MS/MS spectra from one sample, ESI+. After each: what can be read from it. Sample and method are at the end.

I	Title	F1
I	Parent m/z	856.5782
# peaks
1) 856.5782:74% precursor
2) 799.5187:9%
3) 798.5163:24%
4) 797.5132:51%
5) 675.5416:16%
6) 674.5183:41%
7) 674.3426:6%
8) 673.5139:100%
9) 658.4345:6%
10) 652.5388:6%
11) 651.5356:13% C43H71O4+
12) 602.2521:7%
13) 599.4977:7% C37H68NaO4+
14) 576.5158:6%
15) 575.5049:12%
16) 506.3534:7%
17) 503.3281:9%
18) 502.3260:23%
19) 479.3367:9%
20) 478.3329:11%
21) 295.9716:8%
22) 293.9700:5%
23) 283.0159:10%
24) 184.0719:68%
25) 164.9892:5%
26) 146.9802:28%
27) 104.1073:6% C5H14NO+
28) 86.1003:10%
//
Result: Tentatively the lipid PC 40:6 (C48H84NO8P, [M+Na]+). tR 7.3 min.

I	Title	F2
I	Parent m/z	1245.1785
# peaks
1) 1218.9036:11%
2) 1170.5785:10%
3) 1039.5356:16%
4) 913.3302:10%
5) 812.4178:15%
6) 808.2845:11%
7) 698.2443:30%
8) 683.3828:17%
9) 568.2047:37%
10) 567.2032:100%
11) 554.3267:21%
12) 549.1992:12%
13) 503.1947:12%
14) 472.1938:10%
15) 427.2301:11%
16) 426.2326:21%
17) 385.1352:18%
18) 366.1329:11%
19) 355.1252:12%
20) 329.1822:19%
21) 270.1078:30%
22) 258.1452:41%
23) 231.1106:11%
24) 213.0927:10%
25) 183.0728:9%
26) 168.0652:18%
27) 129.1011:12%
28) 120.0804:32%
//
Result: By mass alone: 120.0804 C8H10N+. Possible markers: 120.0804 (phenylalanine immonium). No formula scored well. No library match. tR 5.5 min.

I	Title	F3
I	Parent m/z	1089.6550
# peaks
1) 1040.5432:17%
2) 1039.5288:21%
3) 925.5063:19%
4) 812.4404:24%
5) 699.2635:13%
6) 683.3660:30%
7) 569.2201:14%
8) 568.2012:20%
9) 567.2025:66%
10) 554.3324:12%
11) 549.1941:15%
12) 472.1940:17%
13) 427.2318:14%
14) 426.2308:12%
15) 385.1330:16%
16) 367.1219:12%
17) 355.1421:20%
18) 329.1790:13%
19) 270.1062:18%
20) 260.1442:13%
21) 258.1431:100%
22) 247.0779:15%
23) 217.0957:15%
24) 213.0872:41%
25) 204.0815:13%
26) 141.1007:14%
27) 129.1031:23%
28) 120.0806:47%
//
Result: By mass alone: 120.0806 C8H10N+. Possible markers: 120.0806 (phenylalanine immonium). No formula scored well. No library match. tR 5.4 min.

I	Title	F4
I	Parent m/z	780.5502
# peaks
1) 780.5504:25% precursor
2) 723.4907:6% C39H73NaO8P+
3) 722.4788:9%
4) 721.4756:20% C39H71NaO8P+
5) 599.4940:6%
6) 598.4875:12%
7) 597.4843:29%
8) 577.5127:4%
9) 576.5057:5%
10) 575.5009:15%
11) 185.0759:4%
12) 184.0725:100%
13) 164.9911:4%
14) 146.9811:38%
//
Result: Tentative composition C42H80NNaO8P+. Class: Glycerophospholipids. tR 9.7 min.

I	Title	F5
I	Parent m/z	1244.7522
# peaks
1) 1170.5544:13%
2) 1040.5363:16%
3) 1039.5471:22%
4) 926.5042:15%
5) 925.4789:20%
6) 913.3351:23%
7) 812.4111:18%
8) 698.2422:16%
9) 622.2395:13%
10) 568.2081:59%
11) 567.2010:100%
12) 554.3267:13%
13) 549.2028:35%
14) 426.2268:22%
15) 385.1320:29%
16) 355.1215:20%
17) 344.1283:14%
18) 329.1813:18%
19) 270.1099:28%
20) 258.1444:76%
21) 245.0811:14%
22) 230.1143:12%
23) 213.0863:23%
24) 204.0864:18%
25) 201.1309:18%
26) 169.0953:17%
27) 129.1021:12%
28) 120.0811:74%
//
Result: By mass alone: 129.1021 C6H13N2O+, 120.0811 C8H10N+. Possible markers: 120.0811 (phenylalanine immonium). No formula scored well. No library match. tR 5.6 min.

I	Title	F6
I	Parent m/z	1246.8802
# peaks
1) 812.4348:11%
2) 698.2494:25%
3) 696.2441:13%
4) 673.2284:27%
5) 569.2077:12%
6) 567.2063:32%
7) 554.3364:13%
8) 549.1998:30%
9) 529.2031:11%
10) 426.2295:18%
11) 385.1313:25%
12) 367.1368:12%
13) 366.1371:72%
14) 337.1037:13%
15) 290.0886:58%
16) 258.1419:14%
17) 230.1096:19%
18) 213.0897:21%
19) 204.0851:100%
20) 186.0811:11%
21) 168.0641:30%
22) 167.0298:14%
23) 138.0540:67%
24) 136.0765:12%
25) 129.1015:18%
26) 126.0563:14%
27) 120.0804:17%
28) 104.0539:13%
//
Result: By mass alone: 120.0804 C8H10N+. Possible markers: 120.0804 (phenylalanine immonium). No formula scored well. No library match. tR 5.3 min.

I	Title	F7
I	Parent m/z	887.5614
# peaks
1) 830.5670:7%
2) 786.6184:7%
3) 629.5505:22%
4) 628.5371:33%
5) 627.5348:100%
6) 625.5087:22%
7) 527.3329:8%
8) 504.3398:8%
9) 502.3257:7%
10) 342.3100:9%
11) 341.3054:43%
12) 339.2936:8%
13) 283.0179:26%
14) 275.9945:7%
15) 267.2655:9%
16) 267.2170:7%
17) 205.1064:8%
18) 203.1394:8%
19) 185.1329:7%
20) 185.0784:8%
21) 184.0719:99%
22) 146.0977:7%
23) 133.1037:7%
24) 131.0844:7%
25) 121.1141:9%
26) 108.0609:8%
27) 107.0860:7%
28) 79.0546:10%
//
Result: By mass alone: 107.0860 C8H11+, 79.0546 C6H7+. No formula scored well. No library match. tR 9.2 min.

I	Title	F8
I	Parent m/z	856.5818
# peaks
1) 856.5812:71% precursor
2) 799.5159:9%
3) 798.5128:29%
4) 797.5084:63% C45H75NaO8P+
5) 675.5234:11%
6) 674.5198:40%
7) 673.5152:100%
8) 652.5351:9%
9) 651.5346:18%
10) 513.2357:4%
11) 184.0725:10%
12) 164.9910:4%
13) 146.9813:39%
//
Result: Tentatively the lipid PC 40:6 (C48H84NO8P, [M+Na]+). tR 12.1 min.

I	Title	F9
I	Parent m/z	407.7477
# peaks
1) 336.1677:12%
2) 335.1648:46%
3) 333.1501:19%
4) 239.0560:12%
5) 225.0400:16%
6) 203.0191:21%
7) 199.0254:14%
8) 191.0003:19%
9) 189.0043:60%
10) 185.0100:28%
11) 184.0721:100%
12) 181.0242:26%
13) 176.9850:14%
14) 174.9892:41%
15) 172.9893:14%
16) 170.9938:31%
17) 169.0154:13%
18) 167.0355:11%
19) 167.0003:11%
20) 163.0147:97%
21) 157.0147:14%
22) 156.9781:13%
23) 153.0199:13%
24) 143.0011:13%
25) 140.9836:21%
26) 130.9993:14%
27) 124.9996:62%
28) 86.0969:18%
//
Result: By mass alone: 86.0969 C5H12N+. No formula scored well. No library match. tR 12.2 min.

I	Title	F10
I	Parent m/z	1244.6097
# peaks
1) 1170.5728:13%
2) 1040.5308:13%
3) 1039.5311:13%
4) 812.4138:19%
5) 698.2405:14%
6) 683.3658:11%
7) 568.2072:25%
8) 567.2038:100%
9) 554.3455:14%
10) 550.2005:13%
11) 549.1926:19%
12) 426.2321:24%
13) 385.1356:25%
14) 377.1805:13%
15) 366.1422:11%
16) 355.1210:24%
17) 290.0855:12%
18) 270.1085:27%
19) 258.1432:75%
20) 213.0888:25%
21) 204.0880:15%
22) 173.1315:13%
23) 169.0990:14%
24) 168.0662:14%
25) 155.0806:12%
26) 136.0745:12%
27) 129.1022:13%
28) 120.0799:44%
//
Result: By mass alone: 173.1315 C13H17+, 129.1022 C6H13N2O+, 120.0799 C8H10N+. Possible markers: 120.0799 (phenylalanine immonium). No formula scored well. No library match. tR 5.4 min.

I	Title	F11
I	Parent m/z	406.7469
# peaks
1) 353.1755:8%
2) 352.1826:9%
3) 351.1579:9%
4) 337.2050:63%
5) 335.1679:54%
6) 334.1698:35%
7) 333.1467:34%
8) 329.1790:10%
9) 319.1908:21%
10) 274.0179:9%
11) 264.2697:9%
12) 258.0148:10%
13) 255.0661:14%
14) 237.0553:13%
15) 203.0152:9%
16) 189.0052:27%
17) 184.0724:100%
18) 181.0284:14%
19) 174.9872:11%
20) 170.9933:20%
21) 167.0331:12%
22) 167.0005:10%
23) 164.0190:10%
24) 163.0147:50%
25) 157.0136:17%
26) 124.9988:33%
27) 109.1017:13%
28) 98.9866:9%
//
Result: By mass alone: 109.1017 C8H13+. No formula scored well. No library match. tR 7.4 min.

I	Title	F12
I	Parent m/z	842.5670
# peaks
1) 842.5663:18% precursor
2) 840.6598:3%
3) 839.6388:4%
4) 832.1320:3%
5) 785.4800:4%
6) 784.4949:14%
7) 783.5014:18%
8) 782.5340:4%
9) 781.5486:9% C46H79NaO6P+
10) 780.5568:4% C44H79NO8P+
11) 721.4763:6%
12) 660.5073:9%
13) 659.5020:25%
14) 638.5259:9%
15) 627.5294:3%
16) 608.9347:4%
17) 598.5001:3%
18) 573.3083:4%
19) 572.3103:4%
20) 405.7673:3%
21) 185.0721:11%
22) 184.0721:100%
23) 146.9813:22%
24) 97.1016:3%
25) 91.0572:3%
//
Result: Tentative composition C47H82NNaO8P+. tR 9.8 min.

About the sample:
Acquired on: impact
Sample metadata: run type: blank; method: C18 RP-UHPLC, Bruker Maxis Impact, positive ESI
Dataset: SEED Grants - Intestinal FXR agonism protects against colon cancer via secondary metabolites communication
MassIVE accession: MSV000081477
